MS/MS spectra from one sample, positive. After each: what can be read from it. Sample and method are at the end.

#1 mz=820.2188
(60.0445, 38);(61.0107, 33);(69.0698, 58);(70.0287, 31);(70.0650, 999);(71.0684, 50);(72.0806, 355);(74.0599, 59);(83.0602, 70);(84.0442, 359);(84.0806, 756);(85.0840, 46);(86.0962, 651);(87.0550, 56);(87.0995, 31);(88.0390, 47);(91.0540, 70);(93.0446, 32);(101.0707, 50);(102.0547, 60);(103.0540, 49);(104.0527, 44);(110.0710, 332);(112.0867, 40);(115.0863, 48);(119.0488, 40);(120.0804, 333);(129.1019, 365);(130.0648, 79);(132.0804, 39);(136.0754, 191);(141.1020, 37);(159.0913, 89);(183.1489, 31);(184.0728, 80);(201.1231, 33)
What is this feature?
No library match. No formula scored well. Small ions: 159.0913 C10H11N2+, 136.0754 C8H10NO+, 130.0648 C9H8N+, 129.1019 C6H13N2O+, 120.0804 C8H10N+, 110.0710 C5H8N3+, 102.0547 C4H8NO2+, 91.0540 C7H7+, 87.0550 C3H7N2O+, 86.0962 C5H12N+, 84.0806 C5H10N+, 84.0442 C4H6NO+, 83.0602 C4H7N2+, 74.0599 C3H8NO+, 72.0806 C4H10N+, 70.0650 C4H8N+, 69.0698 C5H9+. Commonly read as 136.0754 (tyrosine immonium), 120.0804 (phenylalanine immonium), 110.0710 (histidine immonium), though other structures fit. Retention time: 5.8 min.

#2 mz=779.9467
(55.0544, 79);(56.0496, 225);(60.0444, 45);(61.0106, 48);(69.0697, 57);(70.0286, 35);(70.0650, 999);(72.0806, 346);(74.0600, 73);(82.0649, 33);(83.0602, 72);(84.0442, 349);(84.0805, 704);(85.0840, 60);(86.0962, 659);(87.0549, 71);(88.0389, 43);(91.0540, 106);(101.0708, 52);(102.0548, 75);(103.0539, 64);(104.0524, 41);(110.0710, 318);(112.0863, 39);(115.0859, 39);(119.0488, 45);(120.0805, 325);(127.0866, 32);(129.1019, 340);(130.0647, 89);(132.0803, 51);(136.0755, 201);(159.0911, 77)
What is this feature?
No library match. No formula scored well. Small ions: 159.0911 C10H11N2+, 136.0755 C8H10NO+, 132.0803 C9H10N+, 130.0647 C9H8N+, 129.1019 C6H13N2O+, 120.0805 C8H10N+, 110.0710 C5H8N3+, 103.0539 C8H7+, 102.0548 C4H8NO2+, 101.0708 C4H9N2O+, 91.0540 C7H7+, 87.0549 C3H7N2O+, 86.0962 C5H12N+, 84.0805 C5H10N+, 84.0442 C4H6NO+, 83.0602 C4H7N2+, 74.0600 C3H8NO+, 72.0806 C4H10N+, 70.0650 C4H8N+, 69.0697 C5H9+, 56.0496 C3H6N+, 55.0544 C4H7+. Commonly read as 136.0755 (tyrosine immonium), 120.0805 (phenylalanine immonium), 110.0710 (histidine immonium), though other structures fit. Retention time: 5.9 min.

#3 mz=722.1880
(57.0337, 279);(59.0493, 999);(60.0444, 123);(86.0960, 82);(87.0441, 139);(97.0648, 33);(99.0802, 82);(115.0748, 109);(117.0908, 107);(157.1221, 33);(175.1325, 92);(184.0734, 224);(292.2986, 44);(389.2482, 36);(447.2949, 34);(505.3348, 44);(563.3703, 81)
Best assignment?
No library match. No formula scored well. Small ions: 117.0908 C6H13O2+, 115.0748 C6H11O2+, 99.0802 C6H11O+, 87.0441 C4H7O2+, 86.0960 C5H12N+, 60.0444 C2H6NO+, 59.0493 C3H7O+, 57.0337 C3H5O+. Retention time: 4.4 min.

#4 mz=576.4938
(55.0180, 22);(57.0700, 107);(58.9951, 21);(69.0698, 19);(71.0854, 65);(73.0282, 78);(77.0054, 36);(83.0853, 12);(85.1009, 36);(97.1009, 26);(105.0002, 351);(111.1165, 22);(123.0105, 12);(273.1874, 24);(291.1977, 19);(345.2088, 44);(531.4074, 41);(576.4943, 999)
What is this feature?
Best ion formula, uncertain: C34H67NNaO4+. Another ion of the same compound would help confirm this. Retention time: 3.7 min.

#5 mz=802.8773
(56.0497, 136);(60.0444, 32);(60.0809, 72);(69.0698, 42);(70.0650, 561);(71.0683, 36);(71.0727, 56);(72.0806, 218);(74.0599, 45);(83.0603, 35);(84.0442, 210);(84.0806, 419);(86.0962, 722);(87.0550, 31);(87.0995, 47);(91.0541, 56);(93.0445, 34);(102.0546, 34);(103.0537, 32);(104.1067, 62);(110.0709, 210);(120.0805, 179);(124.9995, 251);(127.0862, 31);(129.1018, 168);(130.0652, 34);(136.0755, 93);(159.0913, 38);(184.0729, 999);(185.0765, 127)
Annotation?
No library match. No formula scored well. Small ions: 136.0755 C8H10NO+, 129.1018 C6H13N2O+, 120.0805 C8H10N+, 110.0709 C5H8N3+, 104.1067 C5H14NO+, 91.0541 C7H7+, 86.0962 C5H12N+, 84.0806 C5H10N+, 84.0442 C4H6NO+, 72.0806 C4H10N+, 70.0650 C4H8N+, 60.0809 C3H10N+, 56.0497 C3H6N+. Commonly read as 120.0805 (phenylalanine immonium), 110.0709 (histidine immonium), 84.0806 (lysine or pipecolate immonium), though other structures fit. Retention time: 5.7 min.

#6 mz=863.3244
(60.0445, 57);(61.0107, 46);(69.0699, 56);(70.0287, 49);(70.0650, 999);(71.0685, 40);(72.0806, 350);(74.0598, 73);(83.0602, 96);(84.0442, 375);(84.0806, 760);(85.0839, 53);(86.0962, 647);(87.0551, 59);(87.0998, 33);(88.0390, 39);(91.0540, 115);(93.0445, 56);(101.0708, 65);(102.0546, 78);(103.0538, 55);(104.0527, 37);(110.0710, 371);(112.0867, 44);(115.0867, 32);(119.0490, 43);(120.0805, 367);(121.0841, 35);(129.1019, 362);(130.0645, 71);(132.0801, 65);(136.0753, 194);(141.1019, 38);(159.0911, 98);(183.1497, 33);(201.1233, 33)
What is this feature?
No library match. No formula scored well. Small ions: 159.0911 C10H11N2+, 136.0753 C8H10NO+, 132.0801 C9H10N+, 130.0645 C9H8N+, 129.1019 C6H13N2O+, 120.0805 C8H10N+, 110.0710 C5H8N3+, 103.0538 C8H7+, 102.0546 C4H8NO2+, 101.0708 C4H9N2O+, 93.0445 C5H5N2+, 91.0540 C7H7+, 87.0551 C3H7N2O+, 86.0962 C5H12N+, 84.0806 C5H10N+, 84.0442 C4H6NO+, 83.0602 C4H7N2+, 74.0598 C3H8NO+, 72.0806 C4H10N+, 70.0650 C4H8N+, 69.0699 C5H9+, 60.0445 C2H6NO+. Commonly read as 136.0753 (tyrosine immonium), 120.0805 (phenylalanine immonium), 110.0710 (histidine immonium), though other structures fit. Retention time: 5.9 min.

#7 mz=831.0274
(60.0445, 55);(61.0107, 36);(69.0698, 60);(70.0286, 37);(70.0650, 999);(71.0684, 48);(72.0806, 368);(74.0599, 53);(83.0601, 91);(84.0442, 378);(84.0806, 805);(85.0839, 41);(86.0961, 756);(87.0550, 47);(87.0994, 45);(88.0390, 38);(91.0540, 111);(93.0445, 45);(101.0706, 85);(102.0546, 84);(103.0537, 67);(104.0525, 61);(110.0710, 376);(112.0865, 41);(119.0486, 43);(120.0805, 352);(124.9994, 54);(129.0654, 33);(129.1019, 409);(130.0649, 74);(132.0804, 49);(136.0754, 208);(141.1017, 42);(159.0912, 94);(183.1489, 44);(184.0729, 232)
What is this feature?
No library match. No formula scored well. Small ions: 159.0912 C10H11N2+, 136.0754 C8H10NO+, 130.0649 C9H8N+, 129.1019 C6H13N2O+, 120.0805 C8H10N+, 110.0710 C5H8N3+, 103.0537 C8H7+, 102.0546 C4H8NO2+, 101.0706 C4H9N2O+, 91.0540 C7H7+, 86.0961 C5H12N+, 84.0806 C5H10N+, 84.0442 C4H6NO+, 83.0601 C4H7N2+, 74.0599 C3H8NO+, 72.0806 C4H10N+, 70.0650 C4H8N+, 69.0698 C5H9+, 60.0445 C2H6NO+. Commonly read as 136.0754 (tyrosine immonium), 120.0805 (phenylalanine immonium), 110.0710 (histidine immonium), though other structures fit. Retention time: 5.8 min.

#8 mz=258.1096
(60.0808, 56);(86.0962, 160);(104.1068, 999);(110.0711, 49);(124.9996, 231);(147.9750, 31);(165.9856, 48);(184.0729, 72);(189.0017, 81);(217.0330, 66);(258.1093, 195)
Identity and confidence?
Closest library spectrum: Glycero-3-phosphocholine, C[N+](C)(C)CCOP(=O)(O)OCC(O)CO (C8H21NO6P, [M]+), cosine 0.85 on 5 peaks; too weak to name it. Tentative formulas, best first: C8H21NO6P+ (score 0.38, explains 54%). Small ions: 104.1068 C5H14NO+, 86.0962 C5H12N+, 60.0808 C3H10N+. Commonly read as 104.1068 (choline), though other structures fit. Retention time: 4.7 min.

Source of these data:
Source: Mus musculus
Instrument: Q Exactive
Study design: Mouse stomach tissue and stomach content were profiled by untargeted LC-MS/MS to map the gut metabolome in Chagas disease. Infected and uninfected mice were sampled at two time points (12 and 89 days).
Time: 12 days
Health: Chagas disease (infected)
Material: stomach tissue
Stomach position: middle
Method: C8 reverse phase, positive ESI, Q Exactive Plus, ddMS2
Study: Mice GIMap Stomach Positive
Repository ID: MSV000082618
